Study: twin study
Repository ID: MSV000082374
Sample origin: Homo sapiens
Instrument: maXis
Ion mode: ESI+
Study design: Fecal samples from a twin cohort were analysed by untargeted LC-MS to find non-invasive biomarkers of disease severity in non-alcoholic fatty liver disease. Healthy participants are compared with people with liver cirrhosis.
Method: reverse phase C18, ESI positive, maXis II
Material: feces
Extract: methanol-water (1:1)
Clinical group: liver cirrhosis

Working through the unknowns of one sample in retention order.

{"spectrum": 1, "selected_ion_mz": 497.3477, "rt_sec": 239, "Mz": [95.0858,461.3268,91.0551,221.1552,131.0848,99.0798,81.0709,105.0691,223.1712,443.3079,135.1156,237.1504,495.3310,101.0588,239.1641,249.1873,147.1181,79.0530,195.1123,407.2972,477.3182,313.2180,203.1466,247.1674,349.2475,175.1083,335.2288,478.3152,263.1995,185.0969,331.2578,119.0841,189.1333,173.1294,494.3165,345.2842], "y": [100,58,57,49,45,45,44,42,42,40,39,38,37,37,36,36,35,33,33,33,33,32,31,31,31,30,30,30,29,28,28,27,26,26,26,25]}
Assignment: Best ion formula, uncertain: C28H49O7+. A better scan would help confirm this.

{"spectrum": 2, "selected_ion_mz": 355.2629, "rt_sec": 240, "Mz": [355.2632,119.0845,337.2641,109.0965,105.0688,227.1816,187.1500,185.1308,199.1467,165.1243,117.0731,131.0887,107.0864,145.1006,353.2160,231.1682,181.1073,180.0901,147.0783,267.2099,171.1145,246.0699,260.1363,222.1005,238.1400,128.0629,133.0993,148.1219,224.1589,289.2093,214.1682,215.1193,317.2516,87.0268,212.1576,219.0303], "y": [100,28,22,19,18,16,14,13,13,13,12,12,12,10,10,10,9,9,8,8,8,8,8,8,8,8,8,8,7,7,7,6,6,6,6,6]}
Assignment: Ion formula C24H35O2+; adduct and structure open.

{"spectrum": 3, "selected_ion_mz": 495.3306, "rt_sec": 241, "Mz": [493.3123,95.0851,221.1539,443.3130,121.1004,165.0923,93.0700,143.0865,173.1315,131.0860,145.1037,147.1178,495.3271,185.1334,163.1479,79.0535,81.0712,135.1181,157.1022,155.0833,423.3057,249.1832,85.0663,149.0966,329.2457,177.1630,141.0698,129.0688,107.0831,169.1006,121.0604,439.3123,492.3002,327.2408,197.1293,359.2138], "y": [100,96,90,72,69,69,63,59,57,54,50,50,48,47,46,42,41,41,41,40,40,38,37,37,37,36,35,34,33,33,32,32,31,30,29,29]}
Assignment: Best ion formula, uncertain: C28H47O7+.

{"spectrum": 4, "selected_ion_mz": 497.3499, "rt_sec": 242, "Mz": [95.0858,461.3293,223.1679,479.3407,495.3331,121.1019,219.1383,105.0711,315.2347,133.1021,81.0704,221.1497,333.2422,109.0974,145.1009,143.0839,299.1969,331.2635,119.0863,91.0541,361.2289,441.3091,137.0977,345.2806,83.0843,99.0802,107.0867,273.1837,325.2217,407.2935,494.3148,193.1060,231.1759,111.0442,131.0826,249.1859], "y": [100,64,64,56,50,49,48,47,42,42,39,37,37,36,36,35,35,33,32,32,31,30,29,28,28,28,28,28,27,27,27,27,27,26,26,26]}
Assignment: Neutral losses: 2 H2O to 461.3293. Low-mass fragments fit 145.1009 C11H13+, 111.0442 C6H7O2+, 99.0802 C6H11O+, 95.0858 C7H11+, 91.0541 C7H7+. Formula: undetermined. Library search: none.

{"spectrum": 5, "selected_ion_mz": 497.3466, "rt_sec": 243, "Mz": [461.3242,443.3151,221.1524,99.0807,223.1721,495.3271,83.0493,119.0844,101.0597,481.3518,479.3387,333.2799,407.2949,105.0694,219.1384,117.0717,329.2498,147.0655,494.3201,147.1157,113.0954,137.1343,167.1047,331.2294,111.0413,463.3348,179.1423,425.3055,441.3052,327.2278,79.0540,321.2203,363.2605,224.1770,495.2850,133.1035], "y": [100,60,57,46,44,39,35,33,31,31,30,30,30,29,29,29,27,26,25,24,24,24,24,24,23,23,23,23,23,22,21,21,21,20,20,20], "label": ["C28H45O5+ (2 H2O lost)","C28H43O4+ (3 H2O lost)","C14H21O2+","C6H11O+","","","C5H7O+","C9H11+","C5H9O2+","","","","C28H39O2+ (H10O5 lost)","C8H9+","","","","C6H11O4+","","C11H15+","C7H13O+","","","","","","C12H19O+","C28H41O3+ (H8O4 lost)","","","C6H7+","","","","",""]}
Assignment: Best ion formula, uncertain: C28H49O7+. (p = 0.89)

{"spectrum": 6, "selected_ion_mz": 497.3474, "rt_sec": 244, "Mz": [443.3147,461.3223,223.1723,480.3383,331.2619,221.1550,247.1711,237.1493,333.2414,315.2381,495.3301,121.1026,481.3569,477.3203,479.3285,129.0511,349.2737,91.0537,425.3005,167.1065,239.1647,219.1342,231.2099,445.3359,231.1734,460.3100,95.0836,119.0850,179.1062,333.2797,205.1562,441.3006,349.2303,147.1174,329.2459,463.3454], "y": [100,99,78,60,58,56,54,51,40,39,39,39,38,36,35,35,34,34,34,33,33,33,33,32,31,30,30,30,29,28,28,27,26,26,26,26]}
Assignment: Best ion formula, uncertain: C28H49O7+. A better scan would help confirm this.

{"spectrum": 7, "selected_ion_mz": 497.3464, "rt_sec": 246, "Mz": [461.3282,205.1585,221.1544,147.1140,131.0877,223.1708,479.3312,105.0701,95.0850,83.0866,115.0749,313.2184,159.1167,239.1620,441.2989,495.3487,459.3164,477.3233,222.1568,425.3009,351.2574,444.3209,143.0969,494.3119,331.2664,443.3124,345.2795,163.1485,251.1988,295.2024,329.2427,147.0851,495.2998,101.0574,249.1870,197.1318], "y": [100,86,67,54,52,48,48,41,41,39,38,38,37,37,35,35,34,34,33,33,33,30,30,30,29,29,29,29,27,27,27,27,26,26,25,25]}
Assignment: Best ion formula, uncertain: C28H49O7+.

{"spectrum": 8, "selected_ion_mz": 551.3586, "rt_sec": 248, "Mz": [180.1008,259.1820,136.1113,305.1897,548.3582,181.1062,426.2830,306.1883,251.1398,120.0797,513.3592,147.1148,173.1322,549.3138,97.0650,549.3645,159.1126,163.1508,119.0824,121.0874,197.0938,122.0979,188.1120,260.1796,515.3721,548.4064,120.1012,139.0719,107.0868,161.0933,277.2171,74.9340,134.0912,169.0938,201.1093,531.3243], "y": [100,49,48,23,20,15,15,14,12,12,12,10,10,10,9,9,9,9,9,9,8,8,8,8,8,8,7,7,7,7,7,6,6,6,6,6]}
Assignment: Low-mass fragments fit 173.1322 C13H17+, 159.1126 C7H15N2O2+, 136.1113 C9H14N+, 120.1012 C5H14NO2+, 97.0650 C6H9O+. Formula: undetermined. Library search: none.

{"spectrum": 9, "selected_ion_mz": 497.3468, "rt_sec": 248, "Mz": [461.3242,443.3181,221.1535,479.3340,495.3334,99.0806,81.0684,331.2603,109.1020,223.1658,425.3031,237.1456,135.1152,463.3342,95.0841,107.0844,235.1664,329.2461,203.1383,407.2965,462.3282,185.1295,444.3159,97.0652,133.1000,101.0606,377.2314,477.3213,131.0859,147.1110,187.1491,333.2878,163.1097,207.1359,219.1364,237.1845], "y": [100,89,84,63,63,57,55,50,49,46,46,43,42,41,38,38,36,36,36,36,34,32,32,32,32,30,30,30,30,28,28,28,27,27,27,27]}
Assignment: Best ion formula, uncertain: C28H49O7+.

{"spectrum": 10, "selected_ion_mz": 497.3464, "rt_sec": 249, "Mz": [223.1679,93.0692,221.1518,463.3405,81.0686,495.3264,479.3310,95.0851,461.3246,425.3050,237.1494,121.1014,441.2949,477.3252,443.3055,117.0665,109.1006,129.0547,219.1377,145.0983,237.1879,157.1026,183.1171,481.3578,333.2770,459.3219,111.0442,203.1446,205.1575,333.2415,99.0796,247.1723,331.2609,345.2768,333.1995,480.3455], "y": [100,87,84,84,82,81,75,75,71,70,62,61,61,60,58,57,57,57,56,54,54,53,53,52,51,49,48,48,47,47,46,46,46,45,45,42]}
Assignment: Ion formula C28H49O7+; adduct and structure open.

{"spectrum": 11, "selected_ion_mz": 807.5751, "rt_sec": 251, "Mz": [415.2818,416.2853,608.4202,433.2928,357.2778,608.9220,413.2620,449.2549,431.2454,467.2658,609.4232,417.2862,358.2816,434.2946,395.2236], "y": [100,27,21,19,16,15,14,14,12,7,6,5,5,5,4], "label": ["","","","","C24H37O2+","","","","","","","","","",""]}
Assignment: Ion formula C48H80NaO8+; adduct and structure open. A better scan would help confirm this. (p = 0.95)

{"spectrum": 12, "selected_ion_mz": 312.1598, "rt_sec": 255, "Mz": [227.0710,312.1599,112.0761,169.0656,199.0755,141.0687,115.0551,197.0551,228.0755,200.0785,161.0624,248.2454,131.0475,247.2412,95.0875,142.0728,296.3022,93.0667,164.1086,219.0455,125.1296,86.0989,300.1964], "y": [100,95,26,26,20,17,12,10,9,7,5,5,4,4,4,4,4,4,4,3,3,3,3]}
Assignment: Ion formula C19H22NO3+; adduct and structure open. A better scan would help confirm this.

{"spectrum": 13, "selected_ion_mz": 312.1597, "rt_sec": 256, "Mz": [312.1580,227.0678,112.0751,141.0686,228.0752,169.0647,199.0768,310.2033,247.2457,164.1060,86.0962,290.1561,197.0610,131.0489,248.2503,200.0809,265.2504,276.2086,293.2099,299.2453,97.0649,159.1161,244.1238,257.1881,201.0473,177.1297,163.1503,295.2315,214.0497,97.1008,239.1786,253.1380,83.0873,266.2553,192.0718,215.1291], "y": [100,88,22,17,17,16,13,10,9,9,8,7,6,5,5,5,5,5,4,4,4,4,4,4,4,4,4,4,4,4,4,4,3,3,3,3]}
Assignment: Best ion formula, uncertain: C19H22NO3+.

{"spectrum": 14, "selected_ion_mz": 312.1595, "rt_sec": 256, "Mz": [312.1599,227.0690,169.0650,112.0760,141.0693,228.0681,199.0751,197.0591,164.1066,279.2290,293.2115,85.1028,275.1998,205.1913,299.2584,119.0857,137.0560,155.1454,265.2501,266.2502,97.0705,86.0945,200.0645,131.0835,142.0665,300.1675,269.2481,310.1517,195.1707,267.2233,277.2146,164.1493,297.1878,107.0867,140.1100], "y": [100,85,34,31,28,12,12,10,7,6,5,5,4,4,4,4,4,4,4,4,3,3,3,3,3,3,3,3,3,3,3,3,3,3,3], "label": ["C19H22NO3+ precursor","C14H11O3+ (C5H11N lost)","C12H9O+","C6H10NO+","C11H9+","","C13H11O2+","C13H9O2+","C10H14NO+","","","","","","","C9H11+","","","","","","","","","","","","","","","","","","",""]}
Assignment: Tentatively Piperettine, O=C(C=CC=CC=Cc1ccc2c(c1)OCO2)N1CCCCC1 (C19H21NO3, [M+H]+). Class: Benzodioxoles. (p = 0.67).
Ranked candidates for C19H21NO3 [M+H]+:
  Piperettine, O=C(C=CC=CC=Cc1ccc2c(c1)OCO2)N1CCCCC1: 67%
  something else: 33%

{"spectrum": 15, "selected_ion_mz": 331.1904, "rt_sec": 259, "Mz": [285.1838,331.1874,267.1745,303.1960,215.1074,286.1880,243.1352,225.1257,191.1049,313.1808,289.1416,197.0975,304.1944,165.0947,287.1898,187.0747,121.1010,275.1327,155.0870,245.1586,85.0629,313.2117,131.0340,268.1850,249.1096,211.1085], "y": [100,24,22,21,19,16,11,10,9,8,7,6,6,6,5,5,4,4,4,4,3,3,3,3,3,3], "label": ["C19H25O2+ (CH2O2 lost)","C20H27O4+ precursor","C19H23O+ (CH2O2 + H2O lost)","","","","","","","","C17H21O4+ (C3H6 lost)","","","","","C12H11O2+","C9H13+","","","","","","","","",""]}
Assignment: Ion formula C20H27O4+; adduct and structure open. A better scan would help confirm this. (p = 0.97).
Ranked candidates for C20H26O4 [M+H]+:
  Carnosol, CC(C)c1cc2c(c(O)c1O)C13CCCC(C)(C)C1CC2OC3=O: 24%
  CC(C)c1cc(O)c2c(c1O)C1CC3C(C)(C)CCCC23C(=O)O1: 5%
  something else: 71%

{"spectrum": 16, "selected_ion_mz": 440.2784, "rt_sec": 262, "Mz": [299.2603,300.2632,151.1498,81.0713,143.0854,147.1181,175.1119,401.3041,216.0558,318.2537,422.2780,141.0905,85.0293,191.1082,384.2365,421.2842,193.1749,225.2171,171.0747,268.2673,127.0761,133.0640,440.2735,271.1520,293.2546,137.1482,215.1063,313.2078,400.7356,163.1447,217.0746,253.1892,263.1994,285.2018,402.3087,215.1316], "y": [100,14,11,10,9,9,9,9,8,8,8,8,7,7,7,7,7,7,7,7,7,7,7,6,6,6,6,6,6,6,5,5,5,5,5,5], "label": ["C21H33N+•","","","","C11H11+","","C12H15O+","","","","","C8H13O2+","","","","","","","","","","C9H9O+","C27H38NO4+ precursor","","","","C14H15O2+","","","","","","C17H27O2+","","",""]}
Assignment: Best ion formula, uncertain: C27H38NO4+. (p = 0.57)
